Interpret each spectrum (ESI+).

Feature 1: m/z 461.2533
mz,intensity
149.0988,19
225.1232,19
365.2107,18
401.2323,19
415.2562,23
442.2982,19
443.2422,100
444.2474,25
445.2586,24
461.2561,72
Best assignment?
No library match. Formula: undetermined. Losses from the precursor: H2O to 443.2422. RT = 4.0 min

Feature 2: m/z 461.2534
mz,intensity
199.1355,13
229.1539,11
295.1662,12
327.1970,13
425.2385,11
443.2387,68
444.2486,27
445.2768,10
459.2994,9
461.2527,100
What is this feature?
Best ion formula, uncertain: C26H37O7+. RT = 4.0 min

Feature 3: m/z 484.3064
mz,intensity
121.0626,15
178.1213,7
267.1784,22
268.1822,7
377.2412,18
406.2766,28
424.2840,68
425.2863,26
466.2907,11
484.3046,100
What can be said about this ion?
Best ion formula, uncertain: C29H42NO5+. RT = 4.0 min

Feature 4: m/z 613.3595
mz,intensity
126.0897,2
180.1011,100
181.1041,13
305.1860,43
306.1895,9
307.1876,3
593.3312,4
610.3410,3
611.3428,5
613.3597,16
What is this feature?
Best ion formula, uncertain: C33H49N4O7+. (p = 0.70). RT = 4.0 min

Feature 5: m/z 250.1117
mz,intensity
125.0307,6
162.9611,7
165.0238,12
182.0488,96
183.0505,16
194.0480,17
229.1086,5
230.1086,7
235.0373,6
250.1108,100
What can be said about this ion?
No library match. Formula: undetermined. Losses from the precursor: C4H8 to 194.0480, C5H8 to 182.0488. RT = 4.1 min

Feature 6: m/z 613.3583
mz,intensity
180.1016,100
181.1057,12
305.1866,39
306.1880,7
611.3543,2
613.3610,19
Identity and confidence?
Best ion formula, uncertain: C33H49N4O7+. Class: Tetrapyrroles and derivatives. (p = 0.70). RT = 4.1 min

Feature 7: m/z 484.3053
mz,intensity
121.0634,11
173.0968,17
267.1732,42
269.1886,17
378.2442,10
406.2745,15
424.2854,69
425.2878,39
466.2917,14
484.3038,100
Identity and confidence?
Best ion formula, uncertain: C29H42NO5+. RT = 4.1 min

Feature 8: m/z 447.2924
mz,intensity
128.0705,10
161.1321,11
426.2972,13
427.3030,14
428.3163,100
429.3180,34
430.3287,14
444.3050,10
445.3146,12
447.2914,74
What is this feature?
Best ion formula, uncertain: C21H44NaO8+. This ion alone may not settle the call. Much of the strong signal is not assigned to this ion. RT = 4.1 min

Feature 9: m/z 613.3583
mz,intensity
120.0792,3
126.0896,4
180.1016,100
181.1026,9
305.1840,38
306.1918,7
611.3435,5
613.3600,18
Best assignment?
C33H49N4O7+; most likely C33H48N4O7 as [M+H]+. No structure assigned. Class: Tetrapyrroles and derivatives. (p = 0.70). RT = 4.1 min

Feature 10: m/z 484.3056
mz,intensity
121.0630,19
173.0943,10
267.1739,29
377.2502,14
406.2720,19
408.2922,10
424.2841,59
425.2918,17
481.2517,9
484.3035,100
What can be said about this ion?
Best ion formula, uncertain: C29H42NO5+. (p = 0.90). RT = 4.1 min

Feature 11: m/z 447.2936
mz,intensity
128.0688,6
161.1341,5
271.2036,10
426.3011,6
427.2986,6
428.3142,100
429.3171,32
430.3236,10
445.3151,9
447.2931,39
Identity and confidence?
Best ion formula, uncertain: C21H44NaO8+. This ion alone may not settle the call. Much of the strong signal is not assigned to this ion. RT = 4.1 min

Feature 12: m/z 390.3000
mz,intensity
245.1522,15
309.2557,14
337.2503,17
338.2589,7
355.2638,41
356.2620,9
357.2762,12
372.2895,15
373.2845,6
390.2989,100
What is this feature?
Composition C24H40NO3+; not identified further. RT = 4.1 min

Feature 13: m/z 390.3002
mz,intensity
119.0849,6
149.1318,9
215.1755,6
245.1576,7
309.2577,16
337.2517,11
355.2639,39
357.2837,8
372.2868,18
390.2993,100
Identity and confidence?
Composition C24H40NO3+; not identified further. A better scan would help confirm this. RT = 4.1 min

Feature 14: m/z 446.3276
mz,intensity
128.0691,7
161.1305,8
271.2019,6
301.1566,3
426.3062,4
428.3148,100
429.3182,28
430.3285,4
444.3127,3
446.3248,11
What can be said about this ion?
Composition C27H44NO4+; not identified further. A better scan would help confirm this. (p = 0.94). RT = 4.1 min

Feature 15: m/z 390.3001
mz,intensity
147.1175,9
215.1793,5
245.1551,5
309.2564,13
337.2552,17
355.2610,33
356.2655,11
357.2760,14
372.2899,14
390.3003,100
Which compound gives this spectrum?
Composition C24H40NO3+; not identified further. A better scan would help confirm this. RT = 4.1 min

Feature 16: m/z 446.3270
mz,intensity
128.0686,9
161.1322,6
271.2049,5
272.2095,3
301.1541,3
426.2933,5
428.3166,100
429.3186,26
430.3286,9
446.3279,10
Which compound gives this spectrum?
Composition C27H44NO4+; not identified further. A better scan would help confirm this. RT = 4.1 min

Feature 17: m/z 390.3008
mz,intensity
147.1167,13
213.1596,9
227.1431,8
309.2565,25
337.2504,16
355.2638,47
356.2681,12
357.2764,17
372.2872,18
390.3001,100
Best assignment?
C24H40NO3+; most likely C24H39NO3 as [M+H]+. No structure assigned. RT = 4.1 min

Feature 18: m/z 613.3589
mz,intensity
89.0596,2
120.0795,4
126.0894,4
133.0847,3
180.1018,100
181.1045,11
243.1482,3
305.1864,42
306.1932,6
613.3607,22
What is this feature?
Best ion formula, uncertain: C33H49N4O7+. (p = 0.70). RT = 4.1 min

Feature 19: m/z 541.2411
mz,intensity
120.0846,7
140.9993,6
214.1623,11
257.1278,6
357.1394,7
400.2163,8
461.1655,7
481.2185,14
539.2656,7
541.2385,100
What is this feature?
Best ion formula, uncertain: C28H38NaO9+. A better scan would help confirm this. RT = 4.2 min

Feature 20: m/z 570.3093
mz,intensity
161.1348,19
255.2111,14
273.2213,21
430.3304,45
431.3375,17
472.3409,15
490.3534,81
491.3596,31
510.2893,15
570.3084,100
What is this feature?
C29H48NO8S+; most likely C29H47NO8S as [M+H]+. No structure assigned. RT = 4.2 min

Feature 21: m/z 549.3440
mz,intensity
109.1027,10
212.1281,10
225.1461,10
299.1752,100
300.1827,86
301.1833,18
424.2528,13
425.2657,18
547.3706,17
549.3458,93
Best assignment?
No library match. Formula: undetermined. RT = 4.2 min

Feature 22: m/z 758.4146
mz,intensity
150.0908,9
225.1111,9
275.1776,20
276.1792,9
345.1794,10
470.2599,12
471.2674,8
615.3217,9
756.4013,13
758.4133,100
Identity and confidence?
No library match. Formula: undetermined. Fragments with one fitting formula: 150.0908 C9H12NO+. RT = 4.2 min

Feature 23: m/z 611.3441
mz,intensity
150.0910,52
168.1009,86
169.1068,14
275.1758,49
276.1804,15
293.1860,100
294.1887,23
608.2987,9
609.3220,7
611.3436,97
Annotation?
C33H47N4O7+; most likely C33H46N4O7 as [M+H]+. No structure assigned. A better scan would help confirm this. (p = 0.79). RT = 4.2 min

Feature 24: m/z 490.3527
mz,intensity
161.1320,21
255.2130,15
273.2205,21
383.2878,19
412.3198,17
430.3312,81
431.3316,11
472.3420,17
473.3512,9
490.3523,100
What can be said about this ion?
Composition C29H48NO5+; not identified further. A better scan would help confirm this. (p = 0.93). RT = 4.2 min

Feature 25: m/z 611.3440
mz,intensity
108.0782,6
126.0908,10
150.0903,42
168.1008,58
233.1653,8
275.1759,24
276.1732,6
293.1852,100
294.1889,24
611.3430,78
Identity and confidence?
C33H47N4O7+; most likely C33H46N4O7 as [M+H]+. No structure assigned. A better scan would help confirm this. (p = 0.79). RT = 4.2 min

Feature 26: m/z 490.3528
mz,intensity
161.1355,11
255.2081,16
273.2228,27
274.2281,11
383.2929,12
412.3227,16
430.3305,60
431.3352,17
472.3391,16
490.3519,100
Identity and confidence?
C29H48NO5+; most likely C29H47NO5 as [M+H]+. No structure assigned. A better scan would help confirm this. (p = 0.86). RT = 4.2 min.
Chance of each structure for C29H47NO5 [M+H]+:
- CC(=O)OC1CC(CO)CNC12OC1CC3C4CCC5CC(O)CCC5(C)C4CCC3(C)C1C2C (in silico) (0.11)
- CC(=O)OC1CCC2(C)C(CCC3C2CCC2(C)C3CC3OC4(NCC(CO)CC4O)C(C)C32)C1 (in silico) (0.05)
- CC(=O)OC1CC2C3CCC4C(=O)C(O)CCC4(C)C3CCC2(C)C1C(C)C1NCC(C)CC1O (0.03)
- none of these (0.81)

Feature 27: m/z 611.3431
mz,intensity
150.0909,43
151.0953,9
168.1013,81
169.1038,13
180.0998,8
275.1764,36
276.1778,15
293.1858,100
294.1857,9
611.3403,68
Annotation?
C33H47N4O7+; most likely C33H46N4O7 as [M+H]+. No structure assigned. Class: Tetrapyrroles and derivatives. (p = 0.82). RT = 4.3 min

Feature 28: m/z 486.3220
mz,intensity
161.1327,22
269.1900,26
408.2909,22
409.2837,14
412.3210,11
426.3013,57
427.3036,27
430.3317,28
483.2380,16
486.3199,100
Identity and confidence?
Best ion formula, uncertain: C29H44NO5+. A better scan would help confirm this. RT = 4.3 min

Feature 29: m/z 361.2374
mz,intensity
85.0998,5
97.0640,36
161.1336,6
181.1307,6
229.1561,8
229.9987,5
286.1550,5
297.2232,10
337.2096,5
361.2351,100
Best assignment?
Composition C22H33O4+; not identified further. RT = 4.3 min

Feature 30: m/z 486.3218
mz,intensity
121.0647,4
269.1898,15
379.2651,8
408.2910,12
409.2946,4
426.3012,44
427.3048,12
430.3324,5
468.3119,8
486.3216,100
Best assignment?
Best ion formula, uncertain: C29H44NO5+. A better scan would help confirm this. RT = 4.3 min

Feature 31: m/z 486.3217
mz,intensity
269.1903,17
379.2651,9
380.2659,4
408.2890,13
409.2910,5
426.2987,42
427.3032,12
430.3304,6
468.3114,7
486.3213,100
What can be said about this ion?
Best ion formula, uncertain: C29H44NO5+. A better scan would help confirm this. (p = 0.87). RT = 4.3 min.
Chance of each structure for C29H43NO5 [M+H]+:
- CC(=O)OC12CCC3C4CC=C5CC(O)CCC5(C)C4C(=O)C3C1(C)N1CC(C)CC(O)C1C2C (0.15)
- none of these (0.85)

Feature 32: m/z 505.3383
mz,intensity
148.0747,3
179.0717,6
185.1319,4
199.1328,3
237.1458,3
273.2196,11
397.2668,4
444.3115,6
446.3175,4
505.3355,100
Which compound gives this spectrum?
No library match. Formula: undetermined. RT = 4.4 min

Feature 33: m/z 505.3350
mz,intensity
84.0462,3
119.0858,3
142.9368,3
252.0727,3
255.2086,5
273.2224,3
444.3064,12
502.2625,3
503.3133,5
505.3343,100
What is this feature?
Best ion formula, uncertain: C24H50NaO9+. This ion alone may not settle the call. RT = 4.4 min

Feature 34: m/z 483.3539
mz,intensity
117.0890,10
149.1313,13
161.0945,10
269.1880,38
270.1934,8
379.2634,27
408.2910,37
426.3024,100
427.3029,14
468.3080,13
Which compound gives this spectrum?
Best ion formula, uncertain: C24H51O9+. A better scan would help confirm this. Much of the strong signal is not assigned to this ion. RT = 4.4 min

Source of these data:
Source: Homo sapiens
Mass spectrometer: maXis impact HD
Study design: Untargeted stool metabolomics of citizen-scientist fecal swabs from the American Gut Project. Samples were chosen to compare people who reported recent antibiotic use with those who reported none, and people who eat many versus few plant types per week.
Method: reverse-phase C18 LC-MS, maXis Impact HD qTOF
Extract: 90% ethanol-water
Material: stool (fecal swab)
Title: American Gut Phase 1 - Metabolomics
Tags: human, stool, fecal, metabolome
